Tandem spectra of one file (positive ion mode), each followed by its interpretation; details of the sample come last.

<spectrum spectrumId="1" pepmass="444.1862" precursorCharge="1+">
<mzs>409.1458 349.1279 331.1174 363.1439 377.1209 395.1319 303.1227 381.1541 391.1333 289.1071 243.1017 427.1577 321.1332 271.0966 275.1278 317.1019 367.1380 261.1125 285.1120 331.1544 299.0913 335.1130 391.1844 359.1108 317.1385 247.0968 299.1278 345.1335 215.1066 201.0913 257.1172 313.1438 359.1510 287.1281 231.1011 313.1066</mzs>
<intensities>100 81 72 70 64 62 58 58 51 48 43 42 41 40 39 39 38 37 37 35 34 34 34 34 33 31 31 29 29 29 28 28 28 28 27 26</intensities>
<ion>"" "C18H21O7+ (C2H9NO3 lost)" "C18H19O6+ (C2H11NO4 lost)" "C19H23O7+ (CH7NO3 lost)" "" "" "C17H19O5+ (C3H11NO5 lost)" "C19H25O8+ (CH5NO2 lost)" "" "" "C15H15O3+" "" "C17H21O6+ (C3H9NO4 lost)" "" "C16H19O4+ (C4H11NO6 lost)" "C17H17O6+ (C3H13NO4 lost)" "C18H23O8+ (C2H7NO2 lost)" "C15H17O4+ (C5H13NO6 lost)" "C17H17O4+ (C3H13NO6 lost)" "C19H23O5+ (CH7NO5 lost)" "C17H15O5+ (C3H15NO5 lost)" "C17H19O7+ (C3H11NO3 lost)" "C17H29NO9+•" "" "C18H21O5+ (C2H9NO5 lost)" "C14H15O4+ (C6H15NO6 lost)" "C18H19O4+ (C2H11NO6 lost)" "C19H21O6+ (CH9NO4 lost)" "C14H15O2+" "C13H13O2+" "" "C19H21O4+ (CH9NO6 lost)" "" "C17H19O4+ (C3H11NO6 lost)" "C14H15O3+" "C18H17O5+ (C2H13NO5 lost)"</ion>
</spectrum>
Ion formula C20H30NO10+; adduct and structure open. Confidence 1.00. RT 5.7 min.

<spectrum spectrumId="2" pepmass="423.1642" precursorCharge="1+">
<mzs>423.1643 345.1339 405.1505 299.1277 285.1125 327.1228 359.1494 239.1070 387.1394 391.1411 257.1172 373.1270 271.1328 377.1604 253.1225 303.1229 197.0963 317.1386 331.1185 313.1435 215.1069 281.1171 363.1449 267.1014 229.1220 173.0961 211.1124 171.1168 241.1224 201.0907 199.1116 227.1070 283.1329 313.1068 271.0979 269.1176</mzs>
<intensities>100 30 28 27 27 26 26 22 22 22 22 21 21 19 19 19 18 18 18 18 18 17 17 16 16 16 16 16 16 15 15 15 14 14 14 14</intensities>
<ion>"C21H27O9+ (precursor)" "C19H21O6+ (C2H6O3 lost)" "" "C18H19O4+ (C3H8O5 lost)" "C17H17O4+ (C4H10O5 lost)" "C19H19O5+ (C2H8O4 lost)" "C20H23O6+ (CH2O2 + H2O lost)" "C16H15O2+ (C5H12O7 lost)" "" "" "C16H17O3+ (C5H10O6 lost)" "" "C17H19O3+ (C4H8O6 lost)" "C20H25O7+ (CH2O2 lost)" "C17H17O2+ (C4H10O7 lost)" "C17H19O5+ (C4H8O4 lost)" "C14H13O+" "C18H21O5+ (C3H6O4 lost)" "C18H19O6+ (C3H8O3 lost)" "C19H21O4+ (C2H6O5 lost)" "C14H15O2+" "C18H17O3+ (C3H10O6 lost)" "C19H23O7+ (C2H4O2 lost)" "" "C15H17O2+ (C6H10O7 lost)" "C12H13O+" "C15H15O+" "C13H15+" "C16H17O2+ (C5H10O7 lost)" "C13H13O2+" "C14H15O+" "C15H15O2+ (C6H12O7 lost)" "C18H19O3+ (C3H8O6 lost)" "C18H17O5+ (C3H10O4 lost)" "" "C17H17O3+ (C4H10O6 lost)"</ion>
</spectrum>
Likely formula C21H26O9 ([M+H]+, ion C21H27O9+). Confidence 0.88. RT 5.8 min.

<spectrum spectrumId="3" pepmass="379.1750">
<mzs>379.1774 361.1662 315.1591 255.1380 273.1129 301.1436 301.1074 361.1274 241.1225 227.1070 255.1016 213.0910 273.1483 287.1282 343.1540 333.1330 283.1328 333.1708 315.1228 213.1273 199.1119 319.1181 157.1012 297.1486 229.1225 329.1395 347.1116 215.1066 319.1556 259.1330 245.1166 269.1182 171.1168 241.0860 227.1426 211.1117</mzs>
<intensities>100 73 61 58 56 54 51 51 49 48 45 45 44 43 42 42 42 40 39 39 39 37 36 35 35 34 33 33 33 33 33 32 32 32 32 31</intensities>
<ion>"C20H27O7+ (precursor)" "" "C19H23O4+ (CH2O2 + H2O lost)" "C17H19O2+ (C3H8O5 lost)" "C16H17O4+ (C4H10O3 lost)" "C18H21O4+ (C2H6O3 lost)" "C17H17O5+ (C3H10O2 lost)" "" "C16H17O2+ (C4H10O5 lost)" "C15H15O2+ (C5H12O5 lost)" "" "C14H13O2+ (C6H14O5 lost)" "C17H21O3+ (C3H6O4 lost)" "C17H19O4+ (C3H8O3 lost)" "C20H23O5+ (2 H2O lost)" "C18H21O6+ (C2H6O lost)" "C18H19O3+ (C2H8O4 lost)" "" "C18H19O5+ (C2H8O2 lost)" "C15H17O+ (C5H10O6 lost)" "C14H15O+ (C6H12O6 lost)" "C17H19O6+ (C3H8O lost)" "C12H13+" "C19H21O3+ (CH6O4 lost)" "C15H17O2+ (C5H10O5 lost)" "C19H21O5+ (CH6O2 lost)" "" "C14H15O2+ (C6H12O5 lost)" "" "C16H19O3+ (C4H8O4 lost)" "C15H17O3+ (C5H10O4 lost)" "C17H17O3+ (C3H10O4 lost)" "C13H15+" "" "C16H19O+ (C4H8O6 lost)" "C15H15O+ (C5H12O6 lost)"</ion>
</spectrum>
Likely formula C20H26O7 ([M+H]+, ion C20H27O7+). Confidence 0.95. RT 5.9 min.

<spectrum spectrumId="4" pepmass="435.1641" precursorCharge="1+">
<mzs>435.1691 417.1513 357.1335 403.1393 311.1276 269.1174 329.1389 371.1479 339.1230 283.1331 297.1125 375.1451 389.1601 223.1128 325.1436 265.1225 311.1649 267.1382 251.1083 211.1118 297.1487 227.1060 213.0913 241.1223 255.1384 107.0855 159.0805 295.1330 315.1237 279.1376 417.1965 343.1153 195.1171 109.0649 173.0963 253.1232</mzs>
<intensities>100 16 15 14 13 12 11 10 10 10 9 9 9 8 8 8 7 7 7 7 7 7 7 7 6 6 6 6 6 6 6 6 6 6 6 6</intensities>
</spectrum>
Likely metal adduct ion. Confidence 0.58. RT 5.8 min.

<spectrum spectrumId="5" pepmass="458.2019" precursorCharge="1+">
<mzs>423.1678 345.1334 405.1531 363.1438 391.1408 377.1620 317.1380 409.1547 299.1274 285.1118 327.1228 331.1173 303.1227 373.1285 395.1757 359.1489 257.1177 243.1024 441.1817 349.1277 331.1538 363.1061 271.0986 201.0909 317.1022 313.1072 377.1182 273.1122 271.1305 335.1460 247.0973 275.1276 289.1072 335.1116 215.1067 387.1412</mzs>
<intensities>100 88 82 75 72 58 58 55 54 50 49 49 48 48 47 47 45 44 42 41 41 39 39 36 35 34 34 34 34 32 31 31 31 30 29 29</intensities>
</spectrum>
Likely formula C21H28O10 ([M+NH4]+, ion C21H32NO10+). RT 5.7 min.

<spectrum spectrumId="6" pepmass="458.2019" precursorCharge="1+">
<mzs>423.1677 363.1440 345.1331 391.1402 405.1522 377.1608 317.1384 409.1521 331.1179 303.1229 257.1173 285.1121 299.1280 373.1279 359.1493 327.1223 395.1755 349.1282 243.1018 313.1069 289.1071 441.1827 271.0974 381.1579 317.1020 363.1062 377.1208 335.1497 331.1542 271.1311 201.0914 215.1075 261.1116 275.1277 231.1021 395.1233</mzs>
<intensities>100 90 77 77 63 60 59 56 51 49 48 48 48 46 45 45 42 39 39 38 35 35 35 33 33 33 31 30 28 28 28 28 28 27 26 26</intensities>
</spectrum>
Likely formula C21H28O10 ([M+NH4]+, ion C21H32NO10+). RT 5.8 min.

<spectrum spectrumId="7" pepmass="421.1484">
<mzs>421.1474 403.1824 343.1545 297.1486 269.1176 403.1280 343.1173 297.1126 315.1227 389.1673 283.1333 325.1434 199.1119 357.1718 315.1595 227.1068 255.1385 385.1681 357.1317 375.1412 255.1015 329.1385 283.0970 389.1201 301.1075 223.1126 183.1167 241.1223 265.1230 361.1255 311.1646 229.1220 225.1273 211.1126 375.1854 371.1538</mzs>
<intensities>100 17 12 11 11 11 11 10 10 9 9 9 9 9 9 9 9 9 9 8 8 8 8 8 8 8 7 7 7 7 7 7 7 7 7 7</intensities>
<ion>"C21H25O9+ (precursor)" "" "C20H23O5+ (CH2O4 lost)" "C19H21O3+ (C2H4O6 lost)" "C17H17O3+ (C4H8O6 lost)" "" "C19H19O6+ (C2H6O3 lost)" "C18H17O4+ (C3H8O5 lost)" "C18H19O5+ (C3H6O4 lost)" "" "C18H19O3+ (C3H6O6 lost)" "C20H21O4+ (CH4O5 lost)" "C14H15O+" "" "C19H23O4+ (C2H2O5 lost)" "C15H15O2+ (C6H10O7 lost)" "C17H19O2+ (C4H6O7 lost)" "" "" "" "C16H15O3+ (C5H10O6 lost)" "C19H21O5+ (C2H4O4 lost)" "C17H15O4+ (C4H10O5 lost)" "" "C17H17O5+ (C4H8O4 lost)" "C16H15O+ (C5H10O8 lost)" "C14H15+" "C16H17O2+ (C5H8O7 lost)" "C18H17O2+ (C3H8O7 lost)" "" "" "C15H17O2+ (C6H8O7 lost)" "C16H17O+ (C5H8O8 lost)" "C15H15O+" "" ""</ion>
</spectrum>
Tentative composition C21H25O9+. A better scan would help confirm this. Confidence 0.89. RT 5.9 min.

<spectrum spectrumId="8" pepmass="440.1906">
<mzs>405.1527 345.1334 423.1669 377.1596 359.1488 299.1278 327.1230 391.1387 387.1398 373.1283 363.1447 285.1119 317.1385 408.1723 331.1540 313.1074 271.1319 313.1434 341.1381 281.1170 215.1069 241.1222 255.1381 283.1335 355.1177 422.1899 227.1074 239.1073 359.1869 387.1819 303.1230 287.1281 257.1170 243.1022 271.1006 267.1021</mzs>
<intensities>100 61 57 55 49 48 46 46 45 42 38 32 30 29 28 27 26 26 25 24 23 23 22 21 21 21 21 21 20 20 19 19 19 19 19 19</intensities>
<ion>"" "C19H21O6+ (C2H9NO3 lost)" "" "C20H25O7+ (CH5NO2 lost)" "C20H23O6+ (CH7NO3 lost)" "C18H19O4+ (C3H11NO5 lost)" "C19H19O5+ (C2H11NO4 lost)" "C20H23O8+ (CH7NO lost)" "" "C20H21O7+ (CH9NO2 lost)" "C19H23O7+ (C2H7NO2 lost)" "" "C18H21O5+ (C3H9NO4 lost)" "" "C19H23O5+ (C2H7NO4 lost)" "C18H17O5+ (C3H13NO4 lost)" "" "C19H21O4+ (C2H9NO5 lost)" "C20H21O5+ (CH9NO4 lost)" "C18H17O3+ (C3H13NO6 lost)" "C14H15O2+" "C16H17O2+ (C5H13NO7 lost)" "C17H19O2+ (C4H11NO7 lost)" "C18H19O3+ (C3H11NO6 lost)" "C20H19O6+ (CH11NO3 lost)" "" "C15H15O2+" "C16H15O2+" "" "" "C17H19O5+ (C4H11NO4 lost)" "C17H19O4+ (C4H11NO5 lost)" "C16H17O3+ (C5H13NO6 lost)" "C15H15O3+ (C6H15NO6 lost)" "" ""</ion>
</spectrum>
Likely formula C21H26O9 ([M+NH4]+, ion C21H30NO9+). Confidence 0.98. RT 5.8 min.

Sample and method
Source given for the study: environmental samples
Acquired on: Q Exactive
Sample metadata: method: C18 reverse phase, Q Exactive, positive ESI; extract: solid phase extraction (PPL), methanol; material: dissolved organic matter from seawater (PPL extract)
Data set: Lab ETNP 2017 and 2018
MassIVE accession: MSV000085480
